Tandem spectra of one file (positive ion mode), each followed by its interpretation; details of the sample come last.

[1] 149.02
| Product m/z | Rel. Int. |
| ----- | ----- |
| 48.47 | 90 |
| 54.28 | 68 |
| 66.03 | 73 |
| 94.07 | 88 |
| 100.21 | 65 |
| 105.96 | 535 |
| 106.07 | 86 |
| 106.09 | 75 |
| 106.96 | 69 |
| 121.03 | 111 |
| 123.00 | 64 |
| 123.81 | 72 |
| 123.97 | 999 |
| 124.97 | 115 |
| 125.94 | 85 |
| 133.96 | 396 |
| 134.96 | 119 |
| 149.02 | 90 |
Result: Likely inorganic or metal-containing ion. This scan alone may not settle the call. (p = 0.64). Observed at 18.6 min.

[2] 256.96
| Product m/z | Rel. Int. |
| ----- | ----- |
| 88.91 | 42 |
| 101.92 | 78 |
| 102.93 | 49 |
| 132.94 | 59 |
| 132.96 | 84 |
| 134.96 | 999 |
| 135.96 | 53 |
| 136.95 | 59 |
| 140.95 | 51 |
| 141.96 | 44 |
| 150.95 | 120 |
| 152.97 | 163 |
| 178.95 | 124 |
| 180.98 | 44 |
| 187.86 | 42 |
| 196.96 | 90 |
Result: Likely inorganic or metal-containing ion. This scan alone may not settle the call. (p = 0.76). Observed at 17.3 min.

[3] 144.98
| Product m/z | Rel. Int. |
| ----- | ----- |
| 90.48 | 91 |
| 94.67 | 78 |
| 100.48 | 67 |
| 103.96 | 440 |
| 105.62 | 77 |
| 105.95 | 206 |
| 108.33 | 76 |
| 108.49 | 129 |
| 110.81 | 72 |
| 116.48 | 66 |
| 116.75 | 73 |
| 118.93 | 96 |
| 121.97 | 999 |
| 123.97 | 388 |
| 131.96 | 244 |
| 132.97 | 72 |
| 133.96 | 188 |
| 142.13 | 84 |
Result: Ion formula probably C5H2N2NaS+. The call may need more than this one scan. Observed at 17.8 min.

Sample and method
Acquired on: maXis
Run details: run type: blank
Study: Cave Bacteria Metabolic Profiling
Tags: Cave Bacteria
Repository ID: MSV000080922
